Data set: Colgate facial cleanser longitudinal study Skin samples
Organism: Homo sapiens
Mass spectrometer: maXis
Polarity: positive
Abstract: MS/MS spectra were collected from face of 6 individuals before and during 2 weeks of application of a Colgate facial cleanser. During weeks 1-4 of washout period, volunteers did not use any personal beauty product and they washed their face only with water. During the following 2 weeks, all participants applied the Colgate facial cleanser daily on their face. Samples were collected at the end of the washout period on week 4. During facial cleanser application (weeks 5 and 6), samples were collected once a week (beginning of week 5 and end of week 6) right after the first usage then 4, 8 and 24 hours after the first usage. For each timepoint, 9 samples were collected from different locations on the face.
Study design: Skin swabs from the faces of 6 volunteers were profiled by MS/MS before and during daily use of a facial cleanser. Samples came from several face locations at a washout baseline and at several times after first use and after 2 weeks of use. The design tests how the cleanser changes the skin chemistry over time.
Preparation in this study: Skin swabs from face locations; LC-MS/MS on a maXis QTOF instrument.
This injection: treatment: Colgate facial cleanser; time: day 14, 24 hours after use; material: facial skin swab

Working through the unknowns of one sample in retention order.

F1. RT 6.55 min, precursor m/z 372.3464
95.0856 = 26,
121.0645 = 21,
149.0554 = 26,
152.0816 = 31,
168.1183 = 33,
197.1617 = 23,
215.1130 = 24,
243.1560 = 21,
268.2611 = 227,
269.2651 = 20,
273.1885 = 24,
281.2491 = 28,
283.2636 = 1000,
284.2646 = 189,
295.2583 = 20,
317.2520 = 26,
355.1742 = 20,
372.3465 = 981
Best ion formula, uncertain: C22H46NO3+. This scan alone may not settle the call. Estimated probability 0.78.

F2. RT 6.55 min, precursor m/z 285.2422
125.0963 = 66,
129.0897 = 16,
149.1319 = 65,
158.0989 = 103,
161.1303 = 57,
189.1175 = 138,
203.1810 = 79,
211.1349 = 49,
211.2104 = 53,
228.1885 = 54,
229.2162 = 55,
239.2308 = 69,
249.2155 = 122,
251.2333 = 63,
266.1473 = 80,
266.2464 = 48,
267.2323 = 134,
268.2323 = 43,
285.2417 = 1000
Precursor loses H2O to 267.2323. Ion C17H33O3+, likely [M+H]+ of C17H32O3; structure open.

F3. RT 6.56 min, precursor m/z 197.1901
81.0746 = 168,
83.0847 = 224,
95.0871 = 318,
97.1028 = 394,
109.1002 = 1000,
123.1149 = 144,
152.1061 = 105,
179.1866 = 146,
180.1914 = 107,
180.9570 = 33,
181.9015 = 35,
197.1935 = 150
The ion is C13H25O+. This scan alone may not settle the call.

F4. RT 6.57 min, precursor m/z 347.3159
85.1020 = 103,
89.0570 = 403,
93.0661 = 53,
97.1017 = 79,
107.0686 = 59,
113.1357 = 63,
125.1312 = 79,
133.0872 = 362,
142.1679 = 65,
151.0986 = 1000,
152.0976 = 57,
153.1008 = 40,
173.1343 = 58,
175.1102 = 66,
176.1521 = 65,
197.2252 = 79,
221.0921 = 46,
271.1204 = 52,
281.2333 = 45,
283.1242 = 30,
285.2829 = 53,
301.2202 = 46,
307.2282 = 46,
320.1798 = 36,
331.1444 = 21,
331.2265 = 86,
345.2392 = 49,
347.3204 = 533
Small ions: 125.1312 C9H17+, 97.1017 C7H13+, 85.1020 C6H13+. No confident formula. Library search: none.

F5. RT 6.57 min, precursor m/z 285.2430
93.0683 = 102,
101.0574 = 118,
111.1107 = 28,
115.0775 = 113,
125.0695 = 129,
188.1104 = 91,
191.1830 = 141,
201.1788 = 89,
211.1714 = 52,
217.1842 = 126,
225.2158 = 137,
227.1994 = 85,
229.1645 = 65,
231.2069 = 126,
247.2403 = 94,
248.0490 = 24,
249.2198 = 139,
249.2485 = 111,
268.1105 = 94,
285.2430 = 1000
Best ion formula, uncertain: C17H33O3+. This scan alone may not settle the call.

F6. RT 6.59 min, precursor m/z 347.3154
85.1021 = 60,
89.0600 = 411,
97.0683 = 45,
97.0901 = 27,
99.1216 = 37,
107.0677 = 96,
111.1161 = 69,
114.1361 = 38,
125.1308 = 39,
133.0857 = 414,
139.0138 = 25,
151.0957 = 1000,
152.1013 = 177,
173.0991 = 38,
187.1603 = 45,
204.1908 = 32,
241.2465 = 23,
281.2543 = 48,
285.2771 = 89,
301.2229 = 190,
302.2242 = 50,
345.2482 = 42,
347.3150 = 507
Ion C20H43O4+, likely [M+H]+ of C20H42O4; structure open. This scan alone may not settle the call. Estimated probability 0.89.
Ranked candidates for C20H42O4 [M+H]+: 2-[2-(2-tetradecoxyethoxy)ethoxy]ethanol, CCCCCCCCCCCCCCOCCOCCOCCO, p=31%; 2-[2-(2-tetradecan-7-yloxyethoxy)ethoxy]ethanol, CCCCCCCC(CCCCCC)OCCOCCOCCO, p=3%; not listed, p=66%

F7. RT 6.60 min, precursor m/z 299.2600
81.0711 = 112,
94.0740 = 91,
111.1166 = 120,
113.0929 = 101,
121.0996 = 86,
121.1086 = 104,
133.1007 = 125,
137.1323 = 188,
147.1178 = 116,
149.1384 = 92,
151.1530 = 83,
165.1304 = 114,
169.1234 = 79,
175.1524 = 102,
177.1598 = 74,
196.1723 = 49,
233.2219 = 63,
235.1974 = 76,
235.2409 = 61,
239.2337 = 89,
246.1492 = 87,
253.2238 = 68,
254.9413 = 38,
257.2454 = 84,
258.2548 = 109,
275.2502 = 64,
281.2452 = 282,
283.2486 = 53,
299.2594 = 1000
The ion is C18H35O3+. This scan alone may not settle the call.

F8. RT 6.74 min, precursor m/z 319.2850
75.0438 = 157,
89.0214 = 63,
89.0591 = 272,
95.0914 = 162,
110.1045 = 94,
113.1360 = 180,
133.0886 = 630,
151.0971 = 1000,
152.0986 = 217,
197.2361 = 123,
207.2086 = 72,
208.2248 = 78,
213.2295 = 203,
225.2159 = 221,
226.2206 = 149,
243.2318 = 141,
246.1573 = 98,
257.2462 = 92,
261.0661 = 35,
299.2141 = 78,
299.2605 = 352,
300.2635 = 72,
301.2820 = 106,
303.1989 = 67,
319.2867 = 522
[M+H]+ of C18H38O4; a weak lead is Triethylene Glycol Monododecyl Ether, CCCCCCCCCCCCOCCOCCOCCO or something close to it.

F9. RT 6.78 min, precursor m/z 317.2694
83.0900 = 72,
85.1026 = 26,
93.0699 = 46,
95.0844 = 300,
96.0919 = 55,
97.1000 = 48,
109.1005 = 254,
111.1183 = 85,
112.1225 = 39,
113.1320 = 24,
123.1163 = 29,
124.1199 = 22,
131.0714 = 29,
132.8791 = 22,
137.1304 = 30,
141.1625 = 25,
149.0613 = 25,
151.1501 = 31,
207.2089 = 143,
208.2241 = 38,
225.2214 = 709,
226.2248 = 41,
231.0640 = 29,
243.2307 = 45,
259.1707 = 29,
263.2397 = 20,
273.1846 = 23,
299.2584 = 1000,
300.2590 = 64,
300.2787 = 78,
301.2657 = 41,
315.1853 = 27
Precursor loses H2O to 299.2584. Probably MG 15:0, C18H36O4, as [M+H]+. Estimated probability 0.79.

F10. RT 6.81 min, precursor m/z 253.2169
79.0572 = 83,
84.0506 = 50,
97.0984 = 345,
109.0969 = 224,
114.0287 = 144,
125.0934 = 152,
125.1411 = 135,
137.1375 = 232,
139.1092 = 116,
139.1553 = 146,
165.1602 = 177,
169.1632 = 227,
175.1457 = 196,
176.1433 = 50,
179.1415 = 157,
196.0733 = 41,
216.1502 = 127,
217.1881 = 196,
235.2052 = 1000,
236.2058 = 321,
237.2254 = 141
Precursor loses H2O to 235.2052. The ion is C16H29O2+. This scan alone may not settle the call. Much of the strong signal is not assigned to this ion.

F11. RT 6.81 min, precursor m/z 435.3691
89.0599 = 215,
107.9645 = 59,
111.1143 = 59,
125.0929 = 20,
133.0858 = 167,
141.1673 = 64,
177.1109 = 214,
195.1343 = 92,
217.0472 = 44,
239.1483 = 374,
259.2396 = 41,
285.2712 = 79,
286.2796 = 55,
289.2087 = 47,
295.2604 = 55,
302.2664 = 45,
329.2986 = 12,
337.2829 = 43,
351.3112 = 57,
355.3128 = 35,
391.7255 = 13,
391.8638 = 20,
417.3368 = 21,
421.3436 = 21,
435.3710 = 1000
Best ion formula, uncertain: C24H51O6+. Estimated probability 0.53.
Ranked candidates for C24H50O6 [M+H]+: CCCCCCCCCCCCCCOCCOCCOCCOCCOCCO, p=46%; not listed, p=54%

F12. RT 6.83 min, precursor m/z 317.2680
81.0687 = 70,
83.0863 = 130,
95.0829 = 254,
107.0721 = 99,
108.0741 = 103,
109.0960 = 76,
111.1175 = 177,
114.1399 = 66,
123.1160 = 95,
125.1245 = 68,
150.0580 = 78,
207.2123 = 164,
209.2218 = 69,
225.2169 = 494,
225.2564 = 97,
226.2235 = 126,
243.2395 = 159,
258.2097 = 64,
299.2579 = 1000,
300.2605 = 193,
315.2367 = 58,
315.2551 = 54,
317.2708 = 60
Precursor loses H2O to 299.2579. The ion is C18H37O4+. This scan alone may not settle the call.

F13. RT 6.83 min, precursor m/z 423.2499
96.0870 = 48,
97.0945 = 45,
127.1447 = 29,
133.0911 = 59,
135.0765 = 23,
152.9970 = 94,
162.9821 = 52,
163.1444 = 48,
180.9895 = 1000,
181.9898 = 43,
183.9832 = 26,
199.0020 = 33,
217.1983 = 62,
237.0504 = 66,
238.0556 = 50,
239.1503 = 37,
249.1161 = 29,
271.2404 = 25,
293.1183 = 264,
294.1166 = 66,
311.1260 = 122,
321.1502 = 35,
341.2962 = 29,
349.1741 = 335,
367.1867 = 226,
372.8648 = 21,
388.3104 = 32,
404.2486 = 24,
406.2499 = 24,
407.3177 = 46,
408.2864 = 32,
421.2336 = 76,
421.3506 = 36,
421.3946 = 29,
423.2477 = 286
Precursor loses C4H8 to 367.1867. Ion C20H40O7P+, likely [M+H]+ of C20H39O7P; structure open. Estimated probability 0.72.
Ranked candidates for C20H39O7P [M+H]+: dibutyl 2-dibutoxyphosphorylbutanedioate, CCCCOC(=O)CC(C(=O)OCCCC)P(=O)(OCCCC)OCCCC, p=36%; not listed, p=64%

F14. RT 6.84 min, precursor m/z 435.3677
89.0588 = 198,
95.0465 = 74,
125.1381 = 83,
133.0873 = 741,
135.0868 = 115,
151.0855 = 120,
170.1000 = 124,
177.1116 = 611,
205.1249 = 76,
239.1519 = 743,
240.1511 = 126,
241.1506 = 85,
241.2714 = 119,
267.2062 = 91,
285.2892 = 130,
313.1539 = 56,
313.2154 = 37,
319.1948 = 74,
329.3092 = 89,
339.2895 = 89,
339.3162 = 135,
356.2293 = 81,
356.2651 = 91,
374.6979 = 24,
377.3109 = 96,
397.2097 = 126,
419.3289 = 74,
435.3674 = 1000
Ion C24H51O6+, likely [M+H]+ of C24H50O6; structure open.

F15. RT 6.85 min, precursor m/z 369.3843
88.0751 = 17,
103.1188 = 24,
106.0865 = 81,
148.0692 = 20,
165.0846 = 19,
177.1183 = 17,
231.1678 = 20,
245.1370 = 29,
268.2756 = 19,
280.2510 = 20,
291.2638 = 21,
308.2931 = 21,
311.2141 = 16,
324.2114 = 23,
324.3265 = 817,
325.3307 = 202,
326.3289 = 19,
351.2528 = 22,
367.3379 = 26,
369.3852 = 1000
Precursor loses C2H7N to 324.3265. Best ion formula, uncertain: C23H49N2O+. Estimated probability 0.80.
Ranked candidates for C23H48N2O [M+H]+: Stearamidopropyl dimethylamine, CCCCCCCCCCCCCCCCCC(=O)NCCCN(C)C, p=33%; N-[3-(dimethylamino)propyl]-16-methylheptadecanamide, CC(C)CCCCCCCCCCCCCCC(=O)NCCCN(C)C, p=16%; N-[1-(dimethylamino)propan-2-yl]octadecanamide, CCCCCCCCCCCCCCCCCC(=O)NC(C)CN(C)C, p=3%; not listed, p=48%

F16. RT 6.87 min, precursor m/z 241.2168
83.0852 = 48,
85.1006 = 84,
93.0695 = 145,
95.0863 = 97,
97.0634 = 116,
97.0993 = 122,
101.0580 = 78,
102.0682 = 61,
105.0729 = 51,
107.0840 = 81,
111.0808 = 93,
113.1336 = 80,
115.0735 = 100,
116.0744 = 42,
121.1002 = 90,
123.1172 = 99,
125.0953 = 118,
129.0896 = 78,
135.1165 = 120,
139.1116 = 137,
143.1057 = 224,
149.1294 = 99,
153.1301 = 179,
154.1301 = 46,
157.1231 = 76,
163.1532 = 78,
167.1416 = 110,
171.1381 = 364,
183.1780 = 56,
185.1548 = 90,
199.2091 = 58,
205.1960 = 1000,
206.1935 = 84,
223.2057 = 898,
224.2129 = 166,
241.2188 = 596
Precursor loses H2O to 223.2057, 2 H2O to 205.1960. Candidate ion formulas, none certain: C15H29O2+ (score 0.94, explains 79%). Assuming C15H29O2+: fragment formulas: 223.2057 C15H27O+, 205.1960 C15H25+. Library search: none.
